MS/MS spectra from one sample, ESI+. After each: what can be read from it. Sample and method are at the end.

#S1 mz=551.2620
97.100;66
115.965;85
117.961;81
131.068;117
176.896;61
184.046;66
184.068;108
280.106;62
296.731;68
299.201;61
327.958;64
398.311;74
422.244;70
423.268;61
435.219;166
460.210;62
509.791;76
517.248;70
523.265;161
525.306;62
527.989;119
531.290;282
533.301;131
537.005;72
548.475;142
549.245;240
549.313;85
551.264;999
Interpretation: Best ion formula, uncertain: C30H40NaO8+. Retention time: 552 s.

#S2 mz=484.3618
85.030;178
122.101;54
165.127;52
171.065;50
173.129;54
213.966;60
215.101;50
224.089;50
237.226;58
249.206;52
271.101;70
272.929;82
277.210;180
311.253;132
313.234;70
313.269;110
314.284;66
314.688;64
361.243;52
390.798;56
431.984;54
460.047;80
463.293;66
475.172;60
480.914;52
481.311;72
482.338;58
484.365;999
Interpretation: By mass alone: 85.030 C4H5O2+. Retention time: 414 s.

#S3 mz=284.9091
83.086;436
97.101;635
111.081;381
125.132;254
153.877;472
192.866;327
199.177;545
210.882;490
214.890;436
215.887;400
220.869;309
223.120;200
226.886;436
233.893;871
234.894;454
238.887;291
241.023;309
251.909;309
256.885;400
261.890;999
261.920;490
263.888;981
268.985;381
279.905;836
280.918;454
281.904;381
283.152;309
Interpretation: Reads as inorganic or metal-containing ion. This scan alone may not settle the call. Confidence 0.54. Retention time: 609 s.

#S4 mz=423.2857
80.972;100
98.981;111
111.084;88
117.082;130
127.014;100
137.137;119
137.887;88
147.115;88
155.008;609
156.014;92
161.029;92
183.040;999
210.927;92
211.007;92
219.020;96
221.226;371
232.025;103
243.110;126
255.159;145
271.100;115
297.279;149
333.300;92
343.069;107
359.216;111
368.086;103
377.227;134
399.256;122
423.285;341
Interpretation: Best ion formula, uncertain: C26H40NaO3+. This scan alone may not settle the call. Much of the strong signal is not assigned to this ion. Retention time: 568 s.

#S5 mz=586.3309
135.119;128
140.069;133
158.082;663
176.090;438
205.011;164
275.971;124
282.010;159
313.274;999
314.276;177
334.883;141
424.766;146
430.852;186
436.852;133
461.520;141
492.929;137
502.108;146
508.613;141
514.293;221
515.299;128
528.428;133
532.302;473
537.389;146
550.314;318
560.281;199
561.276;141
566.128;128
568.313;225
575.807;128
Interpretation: Best ion formula, uncertain: C26H53NO11P+. This scan alone may not settle the call. Retention time: 426 s.

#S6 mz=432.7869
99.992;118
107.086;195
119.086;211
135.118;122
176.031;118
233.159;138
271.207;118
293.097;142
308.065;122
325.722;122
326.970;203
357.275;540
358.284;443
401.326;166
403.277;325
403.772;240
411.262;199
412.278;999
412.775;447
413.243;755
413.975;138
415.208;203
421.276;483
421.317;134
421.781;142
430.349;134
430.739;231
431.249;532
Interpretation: By mass alone: 135.118 C10H15+, 119.086 C9H11+, 107.086 C8H11+. Retention time: 388 s.

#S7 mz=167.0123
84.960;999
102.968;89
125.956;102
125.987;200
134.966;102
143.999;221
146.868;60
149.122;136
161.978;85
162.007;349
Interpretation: Reads as inorganic or metal-containing ion. Confidence 0.80. Retention time: 506 s.

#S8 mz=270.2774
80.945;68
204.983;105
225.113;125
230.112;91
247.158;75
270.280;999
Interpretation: Best ion formula, uncertain: C17H36NO+. This scan alone may not settle the call. Retention time: 599 s.

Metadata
Organism or sample type: Mus musculus
Acquired on: maXis
Study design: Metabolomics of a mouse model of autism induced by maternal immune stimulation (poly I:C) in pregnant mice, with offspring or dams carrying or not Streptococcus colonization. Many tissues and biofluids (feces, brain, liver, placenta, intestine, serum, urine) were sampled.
Material: feces
Title: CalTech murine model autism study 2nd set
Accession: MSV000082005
